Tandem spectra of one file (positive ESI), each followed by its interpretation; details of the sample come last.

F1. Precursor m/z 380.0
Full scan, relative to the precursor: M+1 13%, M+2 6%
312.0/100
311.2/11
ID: Likely inorganic or metal-containing ion. Retention time: 32.7 min. Collision energy 35.

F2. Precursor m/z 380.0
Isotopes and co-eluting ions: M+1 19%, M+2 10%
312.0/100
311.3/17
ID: Likely inorganic or metal-containing ion. A better scan would help confirm this. Retention time: 32.9 min. Collision energy 35.

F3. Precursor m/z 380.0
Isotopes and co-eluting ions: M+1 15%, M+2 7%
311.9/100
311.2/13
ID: Likely inorganic or metal-containing ion. A better scan would help confirm this. Retention time: 32.8 min. Collision energy 35.

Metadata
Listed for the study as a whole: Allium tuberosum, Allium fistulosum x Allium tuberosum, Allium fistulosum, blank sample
Acquired on: LTQ-FT (Thermo Fisher Scientific)
Sample metadata: cultivar: Kinumidori; tissue: leaf; organism: Allium tuberosum
Title: Comaparaive metabolite analysis of three Allium species
Accession: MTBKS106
